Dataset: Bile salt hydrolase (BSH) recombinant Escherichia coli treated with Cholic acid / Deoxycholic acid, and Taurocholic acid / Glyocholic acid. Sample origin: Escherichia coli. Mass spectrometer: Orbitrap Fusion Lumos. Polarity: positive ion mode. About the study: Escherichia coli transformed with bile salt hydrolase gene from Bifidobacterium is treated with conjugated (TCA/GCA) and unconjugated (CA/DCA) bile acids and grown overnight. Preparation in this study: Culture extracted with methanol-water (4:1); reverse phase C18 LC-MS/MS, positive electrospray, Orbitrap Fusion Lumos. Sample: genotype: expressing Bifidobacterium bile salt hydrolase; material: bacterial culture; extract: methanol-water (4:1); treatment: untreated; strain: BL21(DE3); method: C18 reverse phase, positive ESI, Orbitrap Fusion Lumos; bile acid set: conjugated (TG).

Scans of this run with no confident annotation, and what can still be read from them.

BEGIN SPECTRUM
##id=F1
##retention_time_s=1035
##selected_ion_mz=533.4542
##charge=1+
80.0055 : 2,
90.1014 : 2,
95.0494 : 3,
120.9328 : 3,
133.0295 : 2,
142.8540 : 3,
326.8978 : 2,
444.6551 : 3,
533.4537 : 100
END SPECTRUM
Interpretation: Ion formula probably C32H62NaO4+. Another ion of the same compound would help confirm this.

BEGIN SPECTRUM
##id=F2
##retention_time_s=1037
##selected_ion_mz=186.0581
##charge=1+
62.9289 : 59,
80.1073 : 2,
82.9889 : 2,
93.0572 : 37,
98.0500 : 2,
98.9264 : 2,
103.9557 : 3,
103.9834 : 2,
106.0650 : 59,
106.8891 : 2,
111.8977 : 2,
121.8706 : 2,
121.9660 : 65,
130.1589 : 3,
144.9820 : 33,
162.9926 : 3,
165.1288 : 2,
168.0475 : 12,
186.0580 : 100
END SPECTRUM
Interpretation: Reads as metal adduct ion.

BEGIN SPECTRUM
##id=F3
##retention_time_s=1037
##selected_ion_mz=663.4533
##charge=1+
87.9562 : 5,
91.9727 : 6,
194.7881 : 6,
221.9137 : 5,
223.1995 : 6,
227.8543 : 6,
238.7908 : 5,
309.8859 : 7,
327.0780 : 63 <C18H16O4P+>,
383.1407 : 22 <C22H24O4P+>,
387.7884 : 7,
408.6719 : 6,
439.2027 : 37 <C26H32O4P+>,
445.0702 : 7,
495.2658 : 100 <C30H40O4P+ loss of C12H24>,
551.3289 : 60 <C34H48O4P+ loss of C8H16>,
607.3910 : 86 <C38H56O4P+ loss of C4H8>,
663.4540 : 61 <precursor>
END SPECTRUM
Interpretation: [M+H]+ of C42H63O4P, probably Tris(2,4-di-tert-butylphenyl)phosphate, CC(C)(C)c1ccc(OP(=O)(Oc2ccc(C(C)(C)C)cc2C(C)(C)C)Oc2ccc(C(C)(C)C)cc2C(C)(C)C)c(C(C)(C)C)c1.
Chance of each structure for C42H63O4P [M+H]+: 0.75 Tris(2,4-di-tert-butylphenyl)phosphate, CC(C)(C)c1ccc(OP(=O)(Oc2ccc(C(C)(C)C)cc2C(C)(C)C)Oc2ccc(C(C)(C)C)cc2C(C)(C)C)c(C(C)(C)C)c1 | 0.04 tris(3,5-ditert-butylphenyl) phosphate, CC(C)(C)c1cc(OP(=O)(Oc2cc(C(C)(C)C)cc(C(C)(C)C)c2)Oc2cc(C(C)(C)C)cc(C(C)(C)C)c2)cc(C(C)(C)C)c1 | 0.21 something else

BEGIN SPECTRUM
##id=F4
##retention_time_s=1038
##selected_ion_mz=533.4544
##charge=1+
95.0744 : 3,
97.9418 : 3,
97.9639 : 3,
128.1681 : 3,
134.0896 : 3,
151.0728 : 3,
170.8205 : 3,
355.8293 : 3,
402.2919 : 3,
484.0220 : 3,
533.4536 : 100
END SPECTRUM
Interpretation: Ion formula probably C32H62NaO4+. Another ion of the same compound would help confirm this.

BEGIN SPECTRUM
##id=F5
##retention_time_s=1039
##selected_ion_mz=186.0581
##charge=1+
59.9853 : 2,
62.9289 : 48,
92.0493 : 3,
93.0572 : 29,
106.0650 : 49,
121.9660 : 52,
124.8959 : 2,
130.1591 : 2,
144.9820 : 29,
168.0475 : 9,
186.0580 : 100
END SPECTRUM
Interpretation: Reads as metal adduct ion.

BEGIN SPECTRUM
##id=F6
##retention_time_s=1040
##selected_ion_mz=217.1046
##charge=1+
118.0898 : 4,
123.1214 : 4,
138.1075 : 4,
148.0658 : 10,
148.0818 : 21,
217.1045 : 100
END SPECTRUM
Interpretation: No confident formula. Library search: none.

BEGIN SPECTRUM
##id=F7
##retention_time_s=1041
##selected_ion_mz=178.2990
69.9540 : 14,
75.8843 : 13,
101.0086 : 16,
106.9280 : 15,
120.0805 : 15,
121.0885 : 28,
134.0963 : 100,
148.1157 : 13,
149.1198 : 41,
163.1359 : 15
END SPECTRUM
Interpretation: No confident formula. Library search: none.

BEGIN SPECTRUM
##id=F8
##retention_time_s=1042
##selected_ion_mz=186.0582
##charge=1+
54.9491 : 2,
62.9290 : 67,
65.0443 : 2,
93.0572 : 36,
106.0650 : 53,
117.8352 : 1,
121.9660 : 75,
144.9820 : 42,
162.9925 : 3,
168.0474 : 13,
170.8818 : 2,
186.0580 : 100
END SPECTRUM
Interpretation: Reads as metal adduct ion.

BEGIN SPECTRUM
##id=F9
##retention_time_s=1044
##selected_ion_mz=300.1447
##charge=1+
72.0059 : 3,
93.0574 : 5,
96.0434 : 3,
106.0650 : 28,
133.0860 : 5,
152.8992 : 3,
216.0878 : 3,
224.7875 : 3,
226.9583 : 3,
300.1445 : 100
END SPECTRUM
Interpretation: By mass alone: 133.0860 C6H13O3+, 106.0650 C7H8N+. Possible markers: 133.0860 (polyethylene glycol unit). Ranked ion formulas (unconfirmed): C14H22NO6+ (47% of fragment height). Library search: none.

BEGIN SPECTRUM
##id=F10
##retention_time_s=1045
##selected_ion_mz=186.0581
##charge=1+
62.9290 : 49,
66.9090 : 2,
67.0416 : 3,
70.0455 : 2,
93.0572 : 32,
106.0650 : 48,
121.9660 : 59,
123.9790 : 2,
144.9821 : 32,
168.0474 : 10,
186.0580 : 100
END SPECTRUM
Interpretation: Reads as metal adduct ion.

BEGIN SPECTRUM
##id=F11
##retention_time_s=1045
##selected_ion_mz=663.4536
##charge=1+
107.1447 : 6,
128.1267 : 5,
150.0350 : 6,
174.9303 : 5,
177.1331 : 6,
213.1569 : 6,
291.9379 : 6,
327.0782 : 51 <C18H16O4P+>,
331.8498 : 6,
332.0141 : 5,
383.1407 : 12 <C22H24O4P+>,
389.4542 : 6,
422.1648 : 6,
439.2037 : 31 <C26H32O4P+>,
495.2660 : 100 <C30H40O4P+ loss of C12H24>,
551.3286 : 42 <C34H48O4P+ loss of C8H16>,
607.3911 : 57 <C38H56O4P+ loss of C4H8>,
663.4534 : 54 <precursor>
END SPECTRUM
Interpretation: [M+H]+ of C42H63O4P, probably Tris(2,4-di-tert-butylphenyl)phosphate, CC(C)(C)c1ccc(OP(=O)(Oc2ccc(C(C)(C)C)cc2C(C)(C)C)Oc2ccc(C(C)(C)C)cc2C(C)(C)C)c(C(C)(C)C)c1.
Chance of each structure for C42H63O4P [M+H]+: 0.75 Tris(2,4-di-tert-butylphenyl)phosphate, CC(C)(C)c1ccc(OP(=O)(Oc2ccc(C(C)(C)C)cc2C(C)(C)C)Oc2ccc(C(C)(C)C)cc2C(C)(C)C)c(C(C)(C)C)c1 | 0.04 tris(3,5-ditert-butylphenyl) phosphate, CC(C)(C)c1cc(OP(=O)(Oc2cc(C(C)(C)C)cc(C(C)(C)C)c2)Oc2cc(C(C)(C)C)cc(C(C)(C)C)c2)cc(C(C)(C)C)c1 | 0.21 something else

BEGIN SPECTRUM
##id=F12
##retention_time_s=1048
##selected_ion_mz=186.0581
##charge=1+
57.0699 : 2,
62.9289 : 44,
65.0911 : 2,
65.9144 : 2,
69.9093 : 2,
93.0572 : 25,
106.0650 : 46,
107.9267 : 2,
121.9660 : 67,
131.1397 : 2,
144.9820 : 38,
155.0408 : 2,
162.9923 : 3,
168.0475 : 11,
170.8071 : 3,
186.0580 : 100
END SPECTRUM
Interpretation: Reads as metal adduct ion.

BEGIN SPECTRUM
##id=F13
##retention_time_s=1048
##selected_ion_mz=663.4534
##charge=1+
94.0520 : 5,
105.1401 : 6,
184.9062 : 5,
188.7809 : 5,
295.9984 : 6,
309.1415 : 5,
327.0780 : 48 <C18H16O4P+>,
353.1850 : 5,
383.1405 : 11 <C22H24O4P+>,
395.0043 : 6,
432.0992 : 5,
439.2033 : 24 <C26H32O4P+>,
462.3382 : 6,
477.5680 : 5,
495.2658 : 74 <C30H40O4P+ loss of C12H24>,
496.5732 : 5,
538.7668 : 5,
551.3289 : 65 <C34H48O4P+ loss of C8H16>,
563.7607 : 5,
577.3975 : 6,
607.3911 : 94 <C38H56O4P+ loss of C4H8>,
663.4534 : 100 <precursor>
END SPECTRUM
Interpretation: [M+H]+ of C42H63O4P, probably Tris(2,4-di-tert-butylphenyl)phosphate, CC(C)(C)c1ccc(OP(=O)(Oc2ccc(C(C)(C)C)cc2C(C)(C)C)Oc2ccc(C(C)(C)C)cc2C(C)(C)C)c(C(C)(C)C)c1.
Chance of each structure for C42H63O4P [M+H]+: 0.75 Tris(2,4-di-tert-butylphenyl)phosphate, CC(C)(C)c1ccc(OP(=O)(Oc2ccc(C(C)(C)C)cc2C(C)(C)C)Oc2ccc(C(C)(C)C)cc2C(C)(C)C)c(C(C)(C)C)c1 | 0.04 tris(3,5-ditert-butylphenyl) phosphate, CC(C)(C)c1cc(OP(=O)(Oc2cc(C(C)(C)C)cc(C(C)(C)C)c2)Oc2cc(C(C)(C)C)cc(C(C)(C)C)c2)cc(C(C)(C)C)c1 | 0.21 something else

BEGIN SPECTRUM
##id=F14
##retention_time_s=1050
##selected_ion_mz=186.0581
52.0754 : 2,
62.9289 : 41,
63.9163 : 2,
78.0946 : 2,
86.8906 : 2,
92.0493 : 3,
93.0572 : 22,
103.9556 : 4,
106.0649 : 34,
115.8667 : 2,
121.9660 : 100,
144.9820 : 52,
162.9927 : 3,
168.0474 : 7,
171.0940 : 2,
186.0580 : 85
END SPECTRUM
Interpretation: Reads as metal adduct ion.

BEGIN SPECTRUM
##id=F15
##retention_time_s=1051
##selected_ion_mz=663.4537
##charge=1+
280.0301 : 5,
309.7871 : 4,
325.9126 : 4,
327.0780 : 59 <C18H16O4P+>,
383.1410 : 15 <C22H24O4P+>,
400.3646 : 5,
401.6766 : 4,
406.2527 : 5,
411.8744 : 4,
439.2033 : 23 <C26H32O4P+>,
495.2660 : 69 <C30H40O4P+ loss of C12H24>,
507.4473 : 5,
551.3287 : 45 <C34H48O4P+ loss of C8H16>,
607.3914 : 100 <C38H56O4P+ loss of C4H8>,
614.6302 : 5,
640.9691 : 5,
647.2198 : 5,
663.4534 : 95 <precursor>
END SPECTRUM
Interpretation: [M+H]+ of C42H63O4P, probably Tris(2,4-di-tert-butylphenyl)phosphate, CC(C)(C)c1ccc(OP(=O)(Oc2ccc(C(C)(C)C)cc2C(C)(C)C)Oc2ccc(C(C)(C)C)cc2C(C)(C)C)c(C(C)(C)C)c1.
Chance of each structure for C42H63O4P [M+H]+: 0.74 Tris(2,4-di-tert-butylphenyl)phosphate, CC(C)(C)c1ccc(OP(=O)(Oc2ccc(C(C)(C)C)cc2C(C)(C)C)Oc2ccc(C(C)(C)C)cc2C(C)(C)C)c(C(C)(C)C)c1 | 0.04 tris(3,5-ditert-butylphenyl) phosphate, CC(C)(C)c1cc(OP(=O)(Oc2cc(C(C)(C)C)cc(C(C)(C)C)c2)Oc2cc(C(C)(C)C)cc(C(C)(C)C)c2)cc(C(C)(C)C)c1 | 0.22 something else

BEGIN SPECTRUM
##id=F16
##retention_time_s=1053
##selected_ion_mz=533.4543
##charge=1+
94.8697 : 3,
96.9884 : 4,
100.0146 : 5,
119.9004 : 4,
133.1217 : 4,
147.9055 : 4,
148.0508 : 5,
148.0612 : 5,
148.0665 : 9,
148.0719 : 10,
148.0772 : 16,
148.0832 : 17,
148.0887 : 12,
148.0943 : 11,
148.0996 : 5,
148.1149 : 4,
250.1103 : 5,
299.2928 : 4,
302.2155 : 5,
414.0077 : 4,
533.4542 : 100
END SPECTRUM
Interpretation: By mass alone: 133.1217 C7H17O2+. No confident formula. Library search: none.

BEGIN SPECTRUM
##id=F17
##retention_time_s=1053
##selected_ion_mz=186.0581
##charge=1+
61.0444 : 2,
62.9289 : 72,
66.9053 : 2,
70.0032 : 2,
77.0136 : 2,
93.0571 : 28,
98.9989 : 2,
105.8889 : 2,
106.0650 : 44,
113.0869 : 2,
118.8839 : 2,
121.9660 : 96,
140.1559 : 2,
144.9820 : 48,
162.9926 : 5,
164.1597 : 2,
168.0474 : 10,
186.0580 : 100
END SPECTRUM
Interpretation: Reads as metal adduct ion.

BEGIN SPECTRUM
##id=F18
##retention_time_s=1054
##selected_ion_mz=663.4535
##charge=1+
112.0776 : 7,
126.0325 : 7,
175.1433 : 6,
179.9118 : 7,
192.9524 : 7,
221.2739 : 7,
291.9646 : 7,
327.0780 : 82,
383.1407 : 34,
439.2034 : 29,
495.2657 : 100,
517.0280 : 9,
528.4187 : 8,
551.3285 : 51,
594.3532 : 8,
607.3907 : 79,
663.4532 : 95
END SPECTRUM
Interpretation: Mass differences fit C4H8 to 607.3907. Ranked ion formulas (unconfirmed): C42H64O4P+ (64% of fragment height). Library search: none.

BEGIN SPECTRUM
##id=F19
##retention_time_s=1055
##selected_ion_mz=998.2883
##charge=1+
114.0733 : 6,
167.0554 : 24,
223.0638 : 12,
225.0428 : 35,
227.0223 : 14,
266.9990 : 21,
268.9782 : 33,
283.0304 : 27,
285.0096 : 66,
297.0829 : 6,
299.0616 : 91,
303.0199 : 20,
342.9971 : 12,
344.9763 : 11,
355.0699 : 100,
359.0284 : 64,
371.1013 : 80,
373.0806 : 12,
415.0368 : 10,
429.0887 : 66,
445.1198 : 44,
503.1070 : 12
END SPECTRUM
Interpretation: Reads as siloxane background ion.

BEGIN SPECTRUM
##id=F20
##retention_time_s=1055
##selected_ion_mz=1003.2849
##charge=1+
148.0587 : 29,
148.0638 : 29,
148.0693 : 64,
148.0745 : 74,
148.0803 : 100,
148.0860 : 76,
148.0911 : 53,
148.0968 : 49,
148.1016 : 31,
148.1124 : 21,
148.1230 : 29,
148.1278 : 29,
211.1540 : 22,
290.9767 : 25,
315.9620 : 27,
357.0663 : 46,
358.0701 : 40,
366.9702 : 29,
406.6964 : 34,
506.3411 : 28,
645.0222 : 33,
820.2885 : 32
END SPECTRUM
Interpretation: By mass alone: 148.1124 C10H14N+. No confident formula. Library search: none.

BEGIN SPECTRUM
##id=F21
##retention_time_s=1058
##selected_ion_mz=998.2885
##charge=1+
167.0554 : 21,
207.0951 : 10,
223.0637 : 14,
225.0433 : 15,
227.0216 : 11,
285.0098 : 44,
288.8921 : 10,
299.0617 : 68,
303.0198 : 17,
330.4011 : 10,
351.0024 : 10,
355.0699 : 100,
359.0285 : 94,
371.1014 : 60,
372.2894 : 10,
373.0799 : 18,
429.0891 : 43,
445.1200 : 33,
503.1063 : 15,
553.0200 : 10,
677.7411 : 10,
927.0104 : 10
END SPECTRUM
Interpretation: Reads as siloxane background ion.

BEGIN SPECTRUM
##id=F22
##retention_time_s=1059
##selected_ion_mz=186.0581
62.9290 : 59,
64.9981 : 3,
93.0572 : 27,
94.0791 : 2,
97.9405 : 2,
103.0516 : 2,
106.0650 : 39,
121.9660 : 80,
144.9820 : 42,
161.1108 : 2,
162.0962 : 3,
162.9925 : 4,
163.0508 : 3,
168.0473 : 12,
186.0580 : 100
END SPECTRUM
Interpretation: Reads as metal adduct ion.
